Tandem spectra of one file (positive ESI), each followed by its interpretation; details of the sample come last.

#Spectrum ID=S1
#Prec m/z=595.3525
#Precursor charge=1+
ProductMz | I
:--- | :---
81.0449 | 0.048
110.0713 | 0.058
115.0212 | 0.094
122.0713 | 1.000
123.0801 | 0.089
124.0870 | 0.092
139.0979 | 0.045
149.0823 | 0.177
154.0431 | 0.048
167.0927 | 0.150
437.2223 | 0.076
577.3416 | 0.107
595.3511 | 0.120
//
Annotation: Precursor loses H2O to 577.3416. Low-mass fragments fit 167.0927 C7H11N4O+, 149.0823 C7H9N4+, 124.0870 C6H10N3+, 122.0713 C6H8N3+, 110.0713 C5H8N3+. Tentative formulas, best first: C30H51N4O6S+, score 0.11. Retention time: 4.1 min.

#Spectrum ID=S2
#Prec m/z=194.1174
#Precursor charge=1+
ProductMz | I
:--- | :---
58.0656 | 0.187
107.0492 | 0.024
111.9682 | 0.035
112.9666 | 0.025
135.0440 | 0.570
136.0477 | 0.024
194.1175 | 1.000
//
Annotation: Tentatively (4-carboxyphenyl)methyl-trimethylazanium, C[N+](C)(C)Cc1ccc(C(=O)O)cc1 (C11H16NO2, [M]+). Confidence 0.58. Retention time: 4.1 min.
Chance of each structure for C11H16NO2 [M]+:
- 58% (4-carboxyphenyl)methyl-trimethylazanium, C[N+](C)(C)Cc1ccc(C(=O)O)cc1
- 6% (3-carboxyphenyl)methyl-trimethylazanium, C[N+](C)(C)Cc1cccc(C(=O)O)c1
- 36% something else
Peaks:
- 58.0656 C3H8N+
- 107.0492 C7H7O+ loss of C4H9NO
- 135.0440 C8H7O2+ loss of C3H9N
- 194.1175 precursor

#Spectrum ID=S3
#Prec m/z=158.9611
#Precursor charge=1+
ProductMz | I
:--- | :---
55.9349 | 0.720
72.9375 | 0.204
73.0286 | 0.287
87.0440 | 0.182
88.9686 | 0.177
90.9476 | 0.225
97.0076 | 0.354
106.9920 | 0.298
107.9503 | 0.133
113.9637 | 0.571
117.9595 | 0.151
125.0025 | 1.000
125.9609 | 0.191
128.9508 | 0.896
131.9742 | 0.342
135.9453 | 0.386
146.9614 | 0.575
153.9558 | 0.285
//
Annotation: Reads as inorganic or metal-containing ion. Confidence 0.80. Retention time: 4.1 min.

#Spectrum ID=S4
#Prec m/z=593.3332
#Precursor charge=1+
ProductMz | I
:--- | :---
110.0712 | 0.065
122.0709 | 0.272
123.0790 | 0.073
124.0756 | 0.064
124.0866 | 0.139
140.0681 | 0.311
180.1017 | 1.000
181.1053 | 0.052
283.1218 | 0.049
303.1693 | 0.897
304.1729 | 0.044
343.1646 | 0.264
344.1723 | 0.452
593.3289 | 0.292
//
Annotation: [M+H]+ of C33H44N4O6; a weak lead is Urobilinogen, CCC1=C(C)C(Cc2[nH]c(Cc3[nH]c(CC4NC(=O)C(C)=C4CC)c(C)c3CCC(=O)O)c(CCC(=O)O)c2C)NC1=O or something close to it. Confidence 0.53. Retention time: 4.2 min.
Chance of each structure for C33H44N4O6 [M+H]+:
- 11% Urobilinogen, CCC1=C(C)C(Cc2[nH]c(Cc3[nH]c(CC4NC(=O)C(C)=C4CC)c(C)c3CCC(=O)O)c(CCC(=O)O)c2C)NC1=O
- 89% something else
Peaks:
- 110.0712 C5H8N3+
- 122.0709 C6H8N3+
- 124.0866 C6H10N3+
- 180.1017 C10H14NO2+
- 283.1218 C20H15N2+
- 303.1693 C17H23N2O3+
- 343.1646 C19H23N2O4+
- 344.1723 C19H24N2O4+•
- 593.3289 precursor

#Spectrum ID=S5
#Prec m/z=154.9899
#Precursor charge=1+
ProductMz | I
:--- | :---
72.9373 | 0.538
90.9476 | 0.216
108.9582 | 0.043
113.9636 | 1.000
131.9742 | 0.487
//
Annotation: Reads as inorganic or metal-containing ion. Confidence 0.80. Retention time: 4.4 min.

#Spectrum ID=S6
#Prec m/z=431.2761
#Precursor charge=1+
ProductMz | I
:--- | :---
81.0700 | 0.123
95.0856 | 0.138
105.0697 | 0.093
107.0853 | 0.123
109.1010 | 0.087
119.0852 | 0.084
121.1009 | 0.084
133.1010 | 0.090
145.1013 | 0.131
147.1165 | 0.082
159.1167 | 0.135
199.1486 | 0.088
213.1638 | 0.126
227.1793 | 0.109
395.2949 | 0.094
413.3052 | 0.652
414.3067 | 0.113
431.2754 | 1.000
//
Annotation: C24H40NaO5+; most likely C24H40O5 as [M+Na]+. No structure assigned. Confidence 0.85. Retention time: 4.4 min.
Chance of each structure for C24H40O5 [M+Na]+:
- 23% cholic acid, CC(CCC(=O)O)C1CCC2C3C(O)CC4CC(O)CCC4(C)C3CC(O)C12C
- 5% CC(C(=O)OCCO)C1CCC2C3C(O)CC4CC(O)CCC4(C)C3CCC12C
- 4% 3alpha,11beta,12beta-Trihydroxy-5beta-cholan-24-oic Acid, CC(CCC(=O)O)C1CCC2C3CCC4CC(O)CCC4(C)C3C(O)C(O)C12C
- 4% 6a,12a-Dihydroxylithocholic acid, CC(CCC(=O)O)C1CCC2C3CC(O)C4CC(O)CCC4(C)C3CC(O)C12C
- 3% 1,3,12-Trihydroxycholan-24-oic acid, CC(CCC(=O)O)C1CCC2C3CCC4CC(O)CC(O)C4(C)C3CC(O)C12C
- 61% something else
Peaks:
- 81.0700 C6H9+
- 95.0856 C7H11+
- 105.0697 C8H9+
- 107.0853 C8H11+
- 109.1010 C8H13+
- 119.0852 C9H11+
- 121.1009 C9H13+
- 133.1010 C10H13+
- 145.1013 C11H13+
- 147.1165 C11H15+
- 159.1167 C12H15+
- 199.1486 C15H19+
- 213.1638 C16H21+
- 227.1793 C17H23+
- 431.2754 precursor

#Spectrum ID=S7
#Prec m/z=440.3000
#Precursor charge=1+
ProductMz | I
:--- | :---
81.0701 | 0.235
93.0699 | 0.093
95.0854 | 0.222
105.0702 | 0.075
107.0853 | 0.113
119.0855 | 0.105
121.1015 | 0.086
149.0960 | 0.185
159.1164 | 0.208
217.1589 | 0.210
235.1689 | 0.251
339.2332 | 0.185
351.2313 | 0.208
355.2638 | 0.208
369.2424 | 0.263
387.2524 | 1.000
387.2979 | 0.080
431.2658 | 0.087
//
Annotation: C24H42NO6+; most likely C24H38O6 as [M+NH4]+. No structure assigned. Class: Steroids and steroid derivatives. A better scan would help confirm this. Confidence 0.90. Retention time: 4.5 min.
Chance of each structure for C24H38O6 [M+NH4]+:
- 8% CC(CCC(=O)O)C1CCC2C3C(O)CC4CC(O)CCC4(C)C3C(=O)C(O)C12C
- 6% CC(CCC(=O)O)C1CCC2C3C(O)CC4CC(O)CCC4(C)C3CC(=O)OC12C
- 3% CC(CCC(=O)O)C1CCC2C3C(O)C(=O)C4CC(O)CCC4(C)C3CC(O)C12C
- 3% CC(CC(O)C(=O)O)C1CCC2C3C(O)CC4CC(=O)CCC4(C)C3CC(O)C12C (in silico)
- 3% CC(CCC(=O)O)C1CCC2C3C(O)CC4CC(O)CCC4(C)C3(O)CC(=O)C12C
- 77% something else
Peaks:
- 81.0701 C6H9+
- 93.0699 C7H9+
- 95.0854 C7H11+
- 105.0702 C8H9+
- 107.0853 C8H11+
- 119.0855 C9H11+
- 121.1015 C9H13+
- 149.0960 C10H13O+
- 159.1164 C12H15+
- 217.1589 C15H21O+
- 235.1689 C15H23O2+
- 339.2332 C23H31O2+
- 351.2313 C24H31O2+ loss of H11NO4
- 369.2424 C24H33O3+ loss of H9NO3
- 387.2524 C24H35O4+ loss of 2 H2O + NH3

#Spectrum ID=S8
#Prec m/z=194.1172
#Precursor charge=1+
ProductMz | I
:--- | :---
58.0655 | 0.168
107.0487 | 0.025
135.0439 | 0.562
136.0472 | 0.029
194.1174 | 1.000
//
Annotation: Tentatively (4-carboxyphenyl)methyl-trimethylazanium, C[N+](C)(C)Cc1ccc(C(=O)O)cc1 (C11H16NO2, [M]+). Confidence 0.58. Retention time: 4.6 min.
Chance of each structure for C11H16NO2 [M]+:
- 58% (4-carboxyphenyl)methyl-trimethylazanium, C[N+](C)(C)Cc1ccc(C(=O)O)cc1
- 6% (3-carboxyphenyl)methyl-trimethylazanium, C[N+](C)(C)Cc1cccc(C(=O)O)c1
- 36% something else
Peaks:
- 58.0655 C3H8N+
- 107.0487 C7H7O+ loss of C4H9NO
- 135.0439 C8H7O2+ loss of C3H9N
- 194.1174 precursor

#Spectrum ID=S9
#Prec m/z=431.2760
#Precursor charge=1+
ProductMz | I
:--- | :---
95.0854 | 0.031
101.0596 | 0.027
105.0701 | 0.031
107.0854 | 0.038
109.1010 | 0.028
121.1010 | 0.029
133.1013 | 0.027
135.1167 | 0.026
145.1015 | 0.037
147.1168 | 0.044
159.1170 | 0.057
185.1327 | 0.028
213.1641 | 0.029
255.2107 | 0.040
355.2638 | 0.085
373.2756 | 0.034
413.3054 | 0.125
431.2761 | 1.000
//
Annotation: C24H40NaO5+; most likely C24H40O5 as [M+Na]+. No structure assigned. Confidence 0.84. Retention time: 4.6 min.
Chance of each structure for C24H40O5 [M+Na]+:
- 22% cholic acid, CC(CCC(=O)O)C1CCC2C3C(O)CC4CC(O)CCC4(C)C3CC(O)C12C
- 5% CC(C(=O)OCCO)C1CCC2C3C(O)CC4CC(O)CCC4(C)C3CCC12C
- 4% 3alpha,11beta,12beta-Trihydroxy-5beta-cholan-24-oic Acid, CC(CCC(=O)O)C1CCC2C3CCC4CC(O)CCC4(C)C3C(O)C(O)C12C
- 4% 6a,12a-Dihydroxylithocholic acid, CC(CCC(=O)O)C1CCC2C3CC(O)C4CC(O)CCC4(C)C3CC(O)C12C
- 3% 1,3,12-Trihydroxycholan-24-oic acid, CC(CCC(=O)O)C1CCC2C3CCC4CC(O)CC(O)C4(C)C3CC(O)C12C
- 62% something else
Peaks:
- 95.0854 C7H11+
- 101.0596 C5H9O2+
- 105.0701 C8H9+
- 107.0854 C8H11+
- 109.1010 C8H13+
- 121.1010 C9H13+
- 133.1013 C10H13+
- 135.1167 C10H15+
- 145.1015 C11H13+
- 147.1168 C11H15+
- 159.1170 C12H15+
- 185.1327 C14H17+
- 213.1641 C16H21+
- 255.2107 C19H27+
- 355.2638 C24H35O2+ loss of H5NaO3
- 431.2761 precursor

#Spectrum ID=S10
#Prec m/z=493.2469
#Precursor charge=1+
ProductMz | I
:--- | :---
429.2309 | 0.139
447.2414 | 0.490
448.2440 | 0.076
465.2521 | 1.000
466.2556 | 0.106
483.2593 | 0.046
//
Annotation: Precursor loses CO to 465.2521, CH2O2 to 447.2414, CH2O2 + H2O to 429.2309. Retention time: 4.6 min.

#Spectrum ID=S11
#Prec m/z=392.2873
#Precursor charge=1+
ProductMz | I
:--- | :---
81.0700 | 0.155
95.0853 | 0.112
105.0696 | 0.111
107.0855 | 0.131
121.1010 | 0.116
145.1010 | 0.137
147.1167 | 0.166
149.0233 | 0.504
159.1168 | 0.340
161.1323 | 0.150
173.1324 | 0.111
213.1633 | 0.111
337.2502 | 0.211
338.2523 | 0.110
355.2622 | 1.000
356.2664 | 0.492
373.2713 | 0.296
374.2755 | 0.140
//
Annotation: C24H39O4+; most likely C24H38O4 as [M+H]+. No structure assigned. What was isolated is the M+1 isotope of that ion. Confidence 0.76. Retention time: 4.6 min.

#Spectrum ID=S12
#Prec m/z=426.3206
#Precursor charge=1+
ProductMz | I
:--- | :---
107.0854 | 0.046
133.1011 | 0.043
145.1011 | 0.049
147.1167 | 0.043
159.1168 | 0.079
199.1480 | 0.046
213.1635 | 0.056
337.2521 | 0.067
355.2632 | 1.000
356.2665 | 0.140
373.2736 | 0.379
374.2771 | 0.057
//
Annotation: [M+NH4]+ of C24H40O5, probably Muricholic acid, CC(CCC(=O)O)C1CCC2C3C(O)C(O)C4CC(O)CCC4(C)C3CCC12C. Confidence 0.72. Retention time: 4.7 min.
Chance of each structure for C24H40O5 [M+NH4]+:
- 72% Muricholic acid, CC(CCC(=O)O)C1CCC2C3C(O)C(O)C4CC(O)CCC4(C)C3CCC12C
- 5% CC(CCC(=O)O)C1CCC2C3C(O)CC4CC(O)CCC4(C)C3C(O)CC12C
- 23% something else
Peaks:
- 107.0854 C8H11+
- 133.1011 C10H13+
- 145.1011 C11H13+
- 147.1167 C11H15+
- 159.1168 C12H15+
- 199.1480 C15H19+
- 213.1635 C16H21+
- 337.2521 C24H33O+ loss of H11NO4
- 355.2632 C24H35O2+ loss of H9NO3
- 373.2736 C24H37O3+ loss of 2 H2O + NH3

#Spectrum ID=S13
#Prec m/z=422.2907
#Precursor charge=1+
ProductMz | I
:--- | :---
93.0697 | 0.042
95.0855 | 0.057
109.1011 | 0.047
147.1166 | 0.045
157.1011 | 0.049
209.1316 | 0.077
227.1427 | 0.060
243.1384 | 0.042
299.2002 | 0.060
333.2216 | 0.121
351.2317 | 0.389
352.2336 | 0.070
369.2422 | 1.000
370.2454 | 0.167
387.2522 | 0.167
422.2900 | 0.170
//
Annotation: [M+NH4]+ of C24H36O5; a weak lead is 3a-7,12-diketo-cholanic-acid, CC(CCC(=O)O)C1CCC2C3C(=O)CC4CC(O)CCC4(C)C3CC(=O)C12C or something close to it. Class: Steroids and steroid derivatives. Confidence 0.68. Retention time: 4.7 min.
Chance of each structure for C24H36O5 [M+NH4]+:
- 45% 3a-7,12-diketo-cholanic-acid, CC(CCC(=O)O)C1CCC2C3C(=O)CC4CC(O)CCC4(C)C3CC(=O)C12C
- 55% something else
Peaks:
- 93.0697 C7H9+
- 95.0855 C7H11+
- 109.1011 C8H13+
- 147.1166 C11H15+
- 157.1011 C12H13+
- 209.1316 C16H17+
- 227.1427 C16H19O+
- 333.2216 C24H29O+ loss of H11NO4
- 351.2317 C24H31O2+ loss of H9NO3
- 369.2422 C24H33O3+ loss of 2 H2O + NH3
- 387.2522 C24H35O4+ loss of H2O + NH3
- 422.2900 precursor

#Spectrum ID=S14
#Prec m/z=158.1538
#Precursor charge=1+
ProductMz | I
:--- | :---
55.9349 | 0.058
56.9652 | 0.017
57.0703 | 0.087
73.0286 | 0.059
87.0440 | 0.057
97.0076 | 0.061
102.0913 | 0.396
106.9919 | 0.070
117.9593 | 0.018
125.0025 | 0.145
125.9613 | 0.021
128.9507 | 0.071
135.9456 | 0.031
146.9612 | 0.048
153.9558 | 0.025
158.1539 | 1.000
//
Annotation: C9H20NO+; most likely C9H19NO as [M+H]+. No structure assigned. Retention time: 4.8 min.

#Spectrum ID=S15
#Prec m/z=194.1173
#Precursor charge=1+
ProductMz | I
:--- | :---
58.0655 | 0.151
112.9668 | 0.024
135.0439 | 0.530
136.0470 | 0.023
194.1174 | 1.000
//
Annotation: Tentatively (4-carboxyphenyl)methyl-trimethylazanium, C[N+](C)(C)Cc1ccc(C(=O)O)cc1 (C11H16NO2, [M]+). Confidence 0.58. Retention time: 4.8 min.
Chance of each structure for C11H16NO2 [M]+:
- 58% (4-carboxyphenyl)methyl-trimethylazanium, C[N+](C)(C)Cc1ccc(C(=O)O)cc1
- 6% (3-carboxyphenyl)methyl-trimethylazanium, C[N+](C)(C)Cc1cccc(C(=O)O)c1
- 36% something else
Peaks:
- 58.0655 C3H8N+
- 135.0439 C8H7O2+ loss of C3H9N
- 194.1174 precursor

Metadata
Organism or sample type: Mus musculus
MS platform: Q Exactive
Preparation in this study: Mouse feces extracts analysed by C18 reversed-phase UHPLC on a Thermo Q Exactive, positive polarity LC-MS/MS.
Material: feces
Medium: high-fat diet
Genotype: Fpr1 knockout
Data set: SEED - Fpr1
Repository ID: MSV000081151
